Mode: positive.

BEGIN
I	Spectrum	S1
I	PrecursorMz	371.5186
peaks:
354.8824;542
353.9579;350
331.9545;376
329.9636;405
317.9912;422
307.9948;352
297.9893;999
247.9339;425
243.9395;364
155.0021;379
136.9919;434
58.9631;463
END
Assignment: Reads as inorganic or metal-containing ion. Observed at 4.7 min.

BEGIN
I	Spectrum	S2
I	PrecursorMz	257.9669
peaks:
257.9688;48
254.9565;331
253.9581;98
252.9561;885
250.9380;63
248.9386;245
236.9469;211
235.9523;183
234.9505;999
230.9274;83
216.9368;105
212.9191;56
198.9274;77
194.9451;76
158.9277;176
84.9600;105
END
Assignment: Reads as inorganic or metal-containing ion. Observed at 5.0 min.

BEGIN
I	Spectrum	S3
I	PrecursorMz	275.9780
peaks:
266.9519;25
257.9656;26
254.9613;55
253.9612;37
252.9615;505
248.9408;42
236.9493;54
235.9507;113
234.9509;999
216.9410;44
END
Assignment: Reads as inorganic or metal-containing ion. Observed at 5.0 min.

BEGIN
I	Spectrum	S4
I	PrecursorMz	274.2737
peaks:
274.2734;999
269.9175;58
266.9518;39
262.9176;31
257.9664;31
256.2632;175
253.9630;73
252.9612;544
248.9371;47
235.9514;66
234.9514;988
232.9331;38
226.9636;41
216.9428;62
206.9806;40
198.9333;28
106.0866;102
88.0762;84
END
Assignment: The ion is C16H36NO2+. Some main peaks are unassigned, so the spectrum may be mixed. Observed at 5.2 min.

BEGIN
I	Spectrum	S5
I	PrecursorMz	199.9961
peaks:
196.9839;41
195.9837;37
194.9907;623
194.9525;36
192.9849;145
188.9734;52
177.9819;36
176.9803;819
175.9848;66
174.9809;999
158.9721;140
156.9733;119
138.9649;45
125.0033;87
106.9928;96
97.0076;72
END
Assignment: Reads as inorganic or metal-containing ion. Observed at 5.0 min.

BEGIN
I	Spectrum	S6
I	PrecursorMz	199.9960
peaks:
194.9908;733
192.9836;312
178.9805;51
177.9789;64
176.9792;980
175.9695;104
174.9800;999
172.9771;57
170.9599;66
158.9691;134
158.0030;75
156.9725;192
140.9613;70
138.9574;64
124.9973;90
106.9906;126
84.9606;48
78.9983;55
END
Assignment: Reads as inorganic or metal-containing ion. Observed at 5.5 min.

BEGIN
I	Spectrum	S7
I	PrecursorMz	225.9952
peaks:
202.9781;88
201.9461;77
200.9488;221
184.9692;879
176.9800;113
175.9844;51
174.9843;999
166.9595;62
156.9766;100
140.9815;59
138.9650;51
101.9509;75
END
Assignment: Reads as inorganic or metal-containing ion. Observed at 4.8 min.

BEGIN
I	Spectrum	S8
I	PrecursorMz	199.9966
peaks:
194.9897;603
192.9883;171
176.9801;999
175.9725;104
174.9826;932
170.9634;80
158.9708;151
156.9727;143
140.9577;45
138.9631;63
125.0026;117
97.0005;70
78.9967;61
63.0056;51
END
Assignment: Reads as inorganic or metal-containing ion. Observed at 5.4 min.

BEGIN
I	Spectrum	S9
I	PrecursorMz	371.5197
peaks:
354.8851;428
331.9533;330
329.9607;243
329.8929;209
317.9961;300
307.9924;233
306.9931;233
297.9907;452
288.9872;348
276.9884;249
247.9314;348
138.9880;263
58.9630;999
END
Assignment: Reads as inorganic or metal-containing ion. Observed at 5.1 min.

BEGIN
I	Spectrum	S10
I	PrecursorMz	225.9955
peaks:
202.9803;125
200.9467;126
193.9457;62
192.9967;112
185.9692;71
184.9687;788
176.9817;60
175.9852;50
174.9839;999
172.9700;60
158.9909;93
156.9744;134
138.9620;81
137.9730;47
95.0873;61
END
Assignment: Reads as inorganic or metal-containing ion. Observed at 4.9 min.

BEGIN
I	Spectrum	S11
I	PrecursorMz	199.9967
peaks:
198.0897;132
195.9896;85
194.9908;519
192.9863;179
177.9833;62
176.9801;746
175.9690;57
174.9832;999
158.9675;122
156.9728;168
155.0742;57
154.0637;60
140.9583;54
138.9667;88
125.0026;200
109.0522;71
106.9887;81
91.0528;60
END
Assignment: Reads as inorganic or metal-containing ion. Observed at 5.1 min.

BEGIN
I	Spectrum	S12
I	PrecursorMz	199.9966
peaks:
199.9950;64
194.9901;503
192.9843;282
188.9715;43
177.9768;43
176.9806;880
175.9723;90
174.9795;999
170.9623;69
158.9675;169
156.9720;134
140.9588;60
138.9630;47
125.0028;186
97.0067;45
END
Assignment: Reads as inorganic or metal-containing ion. Observed at 5.4 min.

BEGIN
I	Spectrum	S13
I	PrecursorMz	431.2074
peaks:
368.8797;105
134.0683;127
133.0651;999 C9H9O+
129.0519;47
END
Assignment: Ion C24H31O7+, likely [M+H]+ of C24H30O7; structure open. A better scan would help confirm this. Observed at 5.6 min.

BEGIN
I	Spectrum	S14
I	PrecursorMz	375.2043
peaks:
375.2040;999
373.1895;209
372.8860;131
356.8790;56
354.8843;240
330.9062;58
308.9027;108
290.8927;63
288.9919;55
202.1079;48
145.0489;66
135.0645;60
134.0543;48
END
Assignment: The ion is C22H28N2NaO2+. Another ion of the same compound would help confirm this. Observed at 4.7 min.

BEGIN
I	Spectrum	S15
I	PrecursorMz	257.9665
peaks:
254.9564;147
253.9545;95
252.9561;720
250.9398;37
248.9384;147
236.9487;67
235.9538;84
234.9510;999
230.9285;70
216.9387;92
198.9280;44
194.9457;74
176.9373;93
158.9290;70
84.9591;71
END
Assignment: Reads as inorganic or metal-containing ion. Observed at 5.0 min.

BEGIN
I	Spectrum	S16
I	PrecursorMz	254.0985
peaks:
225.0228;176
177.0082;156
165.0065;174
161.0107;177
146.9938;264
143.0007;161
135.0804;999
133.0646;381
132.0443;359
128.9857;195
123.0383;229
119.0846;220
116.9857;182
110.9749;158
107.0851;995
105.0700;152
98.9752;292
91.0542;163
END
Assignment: Formula: undetermined. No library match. Observed at 5.7 min.

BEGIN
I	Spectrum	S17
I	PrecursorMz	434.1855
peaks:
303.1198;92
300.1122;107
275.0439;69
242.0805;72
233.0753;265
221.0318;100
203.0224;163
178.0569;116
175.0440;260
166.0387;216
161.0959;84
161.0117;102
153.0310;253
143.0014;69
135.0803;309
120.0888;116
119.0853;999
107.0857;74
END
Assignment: Formula: undetermined. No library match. Observed at 5.7 min.

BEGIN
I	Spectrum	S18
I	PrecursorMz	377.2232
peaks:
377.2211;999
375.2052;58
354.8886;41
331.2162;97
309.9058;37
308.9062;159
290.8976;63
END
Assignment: Best ion formula, uncertain: C21H30FN2O3+. A better scan would help confirm this. Observed at 5.1 min.

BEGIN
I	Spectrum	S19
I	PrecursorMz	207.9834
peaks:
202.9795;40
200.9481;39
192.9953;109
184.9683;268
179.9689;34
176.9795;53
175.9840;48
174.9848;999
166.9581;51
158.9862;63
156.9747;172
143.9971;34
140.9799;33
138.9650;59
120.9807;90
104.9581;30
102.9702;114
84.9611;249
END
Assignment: Reads as inorganic or metal-containing ion. Observed at 4.7 min.

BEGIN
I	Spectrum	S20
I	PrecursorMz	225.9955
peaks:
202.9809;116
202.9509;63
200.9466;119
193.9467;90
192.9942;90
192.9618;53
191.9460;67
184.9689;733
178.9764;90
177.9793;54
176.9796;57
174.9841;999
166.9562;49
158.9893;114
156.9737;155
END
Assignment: Reads as inorganic or metal-containing ion. Observed at 4.8 min.

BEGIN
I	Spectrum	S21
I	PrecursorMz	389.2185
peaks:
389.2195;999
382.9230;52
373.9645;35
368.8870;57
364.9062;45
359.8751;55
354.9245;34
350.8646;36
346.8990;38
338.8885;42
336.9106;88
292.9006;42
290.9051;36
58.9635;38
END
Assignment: Best ion formula, uncertain: C23H30N2NaO2+. A better scan would help confirm this. Observed at 5.4 min.

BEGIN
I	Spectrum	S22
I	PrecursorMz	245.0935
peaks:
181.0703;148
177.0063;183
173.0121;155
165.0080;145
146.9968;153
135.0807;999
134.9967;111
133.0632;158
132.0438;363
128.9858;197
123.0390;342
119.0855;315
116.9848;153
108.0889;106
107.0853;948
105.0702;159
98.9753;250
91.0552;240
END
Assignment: Formula: undetermined. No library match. Observed at 5.7 min.

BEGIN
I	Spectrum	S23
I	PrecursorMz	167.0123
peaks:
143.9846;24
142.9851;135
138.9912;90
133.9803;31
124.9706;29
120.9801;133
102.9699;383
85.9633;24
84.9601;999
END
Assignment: Reads as inorganic or metal-containing ion. Observed at 5.2 min.

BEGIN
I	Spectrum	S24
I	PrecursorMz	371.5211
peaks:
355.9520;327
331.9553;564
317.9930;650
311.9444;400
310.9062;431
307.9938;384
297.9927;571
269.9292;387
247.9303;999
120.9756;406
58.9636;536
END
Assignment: Reads as inorganic or metal-containing ion. Observed at 5.3 min.

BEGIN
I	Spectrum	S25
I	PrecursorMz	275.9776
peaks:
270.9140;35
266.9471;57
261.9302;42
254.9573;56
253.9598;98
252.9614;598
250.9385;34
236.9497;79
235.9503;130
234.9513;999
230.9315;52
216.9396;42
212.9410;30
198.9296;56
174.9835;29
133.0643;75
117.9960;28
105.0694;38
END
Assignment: Reads as inorganic or metal-containing ion. Observed at 5.5 min.

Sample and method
Organism or sample type: Mus musculus
Acquired on: impact
Preparation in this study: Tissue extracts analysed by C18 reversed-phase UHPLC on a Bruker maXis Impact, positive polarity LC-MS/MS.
Treatment: GBS colonization
Material: cervix
Method: C18 RP-UHPLC positive maXis Impact
Accession: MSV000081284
